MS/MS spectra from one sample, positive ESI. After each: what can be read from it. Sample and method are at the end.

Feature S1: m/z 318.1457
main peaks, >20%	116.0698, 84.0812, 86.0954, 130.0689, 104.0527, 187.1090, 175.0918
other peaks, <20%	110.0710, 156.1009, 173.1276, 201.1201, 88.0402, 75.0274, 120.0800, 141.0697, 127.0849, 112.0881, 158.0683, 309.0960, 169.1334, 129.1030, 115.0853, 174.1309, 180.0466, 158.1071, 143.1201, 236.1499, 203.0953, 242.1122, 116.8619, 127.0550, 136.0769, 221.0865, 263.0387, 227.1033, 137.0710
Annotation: Small ions: 141.0697 C11H9+, 129.1030 C6H13N2O+, 127.0550 C10H7+, 120.0800 C8H10N+, 116.0698 C5H10NO2+, 110.0710 C5H8N3+, 88.0402 C3H6NO2+, 84.0812 C5H10N+. Commonly read as 110.0710 (histidine immonium), 84.0812 (lysine or pipecolate immonium), though other structures fit. No confident formula. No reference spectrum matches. Observed at 1.4 min.

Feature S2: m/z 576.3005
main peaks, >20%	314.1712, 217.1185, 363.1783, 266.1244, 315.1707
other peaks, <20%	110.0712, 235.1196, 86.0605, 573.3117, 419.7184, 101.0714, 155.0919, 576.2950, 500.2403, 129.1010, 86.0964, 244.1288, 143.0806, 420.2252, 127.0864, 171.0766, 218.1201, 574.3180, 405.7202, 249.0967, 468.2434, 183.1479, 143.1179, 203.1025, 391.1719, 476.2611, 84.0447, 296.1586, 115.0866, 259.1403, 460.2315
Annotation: Small ions: 155.0919 C6H11N4O+, 143.0806 C6H11N2O2+, 101.0714 C4H9N2O+, 86.0964 C5H12N+, 86.0605 C4H8NO+. No confident formula. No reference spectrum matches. Observed at 2.3 min.

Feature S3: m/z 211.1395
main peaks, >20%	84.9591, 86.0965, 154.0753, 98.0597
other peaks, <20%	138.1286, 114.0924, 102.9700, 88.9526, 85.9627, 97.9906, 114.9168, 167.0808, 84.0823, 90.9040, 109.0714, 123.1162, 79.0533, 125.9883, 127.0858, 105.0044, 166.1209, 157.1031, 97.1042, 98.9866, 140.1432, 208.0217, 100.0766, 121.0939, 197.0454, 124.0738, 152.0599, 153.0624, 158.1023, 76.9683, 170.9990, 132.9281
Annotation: Small ions: 140.1432 C9H18N+, 138.1286 C9H16N+. No confident formula. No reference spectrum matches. Observed at 5.0 min.

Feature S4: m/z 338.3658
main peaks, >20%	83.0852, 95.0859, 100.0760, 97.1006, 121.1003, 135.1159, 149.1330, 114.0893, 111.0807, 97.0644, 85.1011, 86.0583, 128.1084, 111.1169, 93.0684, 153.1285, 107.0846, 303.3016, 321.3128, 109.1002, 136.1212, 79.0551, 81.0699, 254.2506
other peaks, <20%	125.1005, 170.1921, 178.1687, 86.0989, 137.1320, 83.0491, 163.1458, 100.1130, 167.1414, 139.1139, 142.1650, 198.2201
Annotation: Small ions: 137.1320 C10H17+, 135.1159 C10H15+, 121.1003 C9H13+, 111.1169 C8H15+, 111.0807 C7H11O+, 107.0846 C8H11+, 100.1130 C6H14N+, 100.0760 C5H10NO+, 97.1006 C7H13+, 95.0859 C7H11+, 85.1011 C6H13+, 83.0852 C6H11+, 81.0699 C6H9+, 79.0551 C6H7+. No confident formula. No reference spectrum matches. Observed at 6.5 min.

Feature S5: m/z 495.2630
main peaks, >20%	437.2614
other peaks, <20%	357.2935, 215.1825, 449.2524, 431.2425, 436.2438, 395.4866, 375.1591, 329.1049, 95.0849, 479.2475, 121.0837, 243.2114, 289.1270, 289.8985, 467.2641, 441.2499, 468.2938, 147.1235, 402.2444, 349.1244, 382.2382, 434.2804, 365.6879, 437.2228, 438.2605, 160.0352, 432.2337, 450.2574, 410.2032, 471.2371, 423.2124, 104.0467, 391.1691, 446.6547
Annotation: Small ions: 147.1235 C5H15N4O+, 95.0849 C7H11+. No confident formula. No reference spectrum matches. Observed at 6.0 min.

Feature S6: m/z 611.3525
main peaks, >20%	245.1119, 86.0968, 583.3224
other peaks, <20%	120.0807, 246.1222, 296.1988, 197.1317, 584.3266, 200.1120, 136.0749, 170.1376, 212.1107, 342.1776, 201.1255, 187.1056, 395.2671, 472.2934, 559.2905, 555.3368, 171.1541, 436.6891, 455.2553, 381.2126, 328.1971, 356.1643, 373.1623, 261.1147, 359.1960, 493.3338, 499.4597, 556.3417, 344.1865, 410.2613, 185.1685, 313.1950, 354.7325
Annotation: Losses from the precursor: C2H4 to 583.3224. Small ions: 120.0807 C8H10N+, 86.0968 C5H12N+. Commonly read as 120.0807 (phenylalanine immonium), 86.0968 (leucine or isoleucine immonium), though other structures fit. No confident formula. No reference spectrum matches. Observed at 3.2 min.

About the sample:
Organism or sample type: Prevotella denticola
Instrument: maXis
Study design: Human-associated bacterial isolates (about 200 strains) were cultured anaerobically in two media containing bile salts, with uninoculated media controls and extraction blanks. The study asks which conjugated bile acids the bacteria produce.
Extract: methanol
Material: bacterial culture
Strain: Prevotella denticola DNF00960
Method: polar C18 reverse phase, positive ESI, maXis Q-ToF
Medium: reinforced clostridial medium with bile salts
Time: 72 h anaerobic incubation
Project: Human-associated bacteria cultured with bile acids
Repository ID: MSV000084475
